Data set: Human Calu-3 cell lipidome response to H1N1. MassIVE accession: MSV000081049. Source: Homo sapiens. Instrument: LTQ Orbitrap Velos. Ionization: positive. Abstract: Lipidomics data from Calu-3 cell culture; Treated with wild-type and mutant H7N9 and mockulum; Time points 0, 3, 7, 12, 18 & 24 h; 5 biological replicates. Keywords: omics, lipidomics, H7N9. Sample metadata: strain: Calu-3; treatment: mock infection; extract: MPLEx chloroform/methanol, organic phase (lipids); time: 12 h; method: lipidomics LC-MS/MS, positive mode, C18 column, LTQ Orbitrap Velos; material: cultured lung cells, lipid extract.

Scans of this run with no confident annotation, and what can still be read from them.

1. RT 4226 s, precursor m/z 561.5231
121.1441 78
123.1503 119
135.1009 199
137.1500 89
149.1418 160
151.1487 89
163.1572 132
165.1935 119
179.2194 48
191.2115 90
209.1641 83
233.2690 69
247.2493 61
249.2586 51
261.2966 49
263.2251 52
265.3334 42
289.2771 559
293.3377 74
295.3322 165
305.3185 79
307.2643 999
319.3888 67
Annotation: Low-mass fragments fit 151.1487 C11H19+, 135.1009 C6H15O3+. Tentative formulas, best first: C32H69N2O5+ (score 0.10, explains 44%). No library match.

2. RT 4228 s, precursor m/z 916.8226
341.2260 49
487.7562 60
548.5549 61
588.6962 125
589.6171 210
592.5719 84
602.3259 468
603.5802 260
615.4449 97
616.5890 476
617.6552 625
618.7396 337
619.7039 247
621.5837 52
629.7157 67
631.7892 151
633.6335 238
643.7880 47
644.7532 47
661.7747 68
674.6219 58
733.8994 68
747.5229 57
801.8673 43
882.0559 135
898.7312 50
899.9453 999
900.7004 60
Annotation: Tentative composition C58H108NO6+. What was isolated is the M+2 isotope of that ion.

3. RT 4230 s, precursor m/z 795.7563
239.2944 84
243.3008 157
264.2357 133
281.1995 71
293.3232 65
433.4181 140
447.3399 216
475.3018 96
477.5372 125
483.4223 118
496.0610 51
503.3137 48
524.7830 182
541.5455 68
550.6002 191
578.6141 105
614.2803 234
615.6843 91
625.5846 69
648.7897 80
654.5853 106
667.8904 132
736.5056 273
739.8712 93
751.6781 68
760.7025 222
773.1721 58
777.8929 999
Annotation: Tentative composition C49H99N2O5+. This ion alone may not settle the call. Some main peaks are unassigned, so the spectrum may be mixed.

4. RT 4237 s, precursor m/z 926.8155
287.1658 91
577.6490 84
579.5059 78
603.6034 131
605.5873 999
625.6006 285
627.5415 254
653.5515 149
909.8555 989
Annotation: Tentative composition C59H108NO6+. This scan alone may not settle the call. Confidence 0.73.
Peak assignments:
605.5873 C40H77O3+
653.5515 C43H73O4+

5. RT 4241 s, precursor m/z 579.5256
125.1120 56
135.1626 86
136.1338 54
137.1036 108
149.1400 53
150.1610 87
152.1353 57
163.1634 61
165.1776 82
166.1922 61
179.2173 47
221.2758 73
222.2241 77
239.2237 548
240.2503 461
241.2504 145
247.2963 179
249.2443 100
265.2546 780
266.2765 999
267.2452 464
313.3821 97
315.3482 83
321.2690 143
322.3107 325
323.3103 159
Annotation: Tentative composition C37H69O4+. What was isolated is the M+2 isotope of that ion.

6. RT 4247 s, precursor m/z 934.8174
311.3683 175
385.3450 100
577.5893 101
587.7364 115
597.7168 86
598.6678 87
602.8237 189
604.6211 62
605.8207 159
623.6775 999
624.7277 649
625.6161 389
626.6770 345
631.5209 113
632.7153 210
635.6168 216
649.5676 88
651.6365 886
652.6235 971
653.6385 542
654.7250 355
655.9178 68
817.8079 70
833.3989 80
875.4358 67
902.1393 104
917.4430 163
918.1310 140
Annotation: Tentative composition C61H108NO5+. This scan alone may not settle the call.

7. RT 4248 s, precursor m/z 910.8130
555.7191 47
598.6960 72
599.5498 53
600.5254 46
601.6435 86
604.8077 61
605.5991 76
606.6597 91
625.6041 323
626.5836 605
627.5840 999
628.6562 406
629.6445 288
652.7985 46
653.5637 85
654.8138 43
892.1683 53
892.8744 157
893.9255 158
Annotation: Tentative composition C59H106NO5+. What was isolated is the M+2 isotope of that ion.

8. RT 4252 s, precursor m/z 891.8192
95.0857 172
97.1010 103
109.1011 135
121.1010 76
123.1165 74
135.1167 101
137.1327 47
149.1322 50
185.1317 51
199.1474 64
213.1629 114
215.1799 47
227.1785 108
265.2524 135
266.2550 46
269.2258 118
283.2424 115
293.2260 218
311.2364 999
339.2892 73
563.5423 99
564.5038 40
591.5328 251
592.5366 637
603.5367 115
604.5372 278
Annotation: Tentative composition C56H108NO6+.
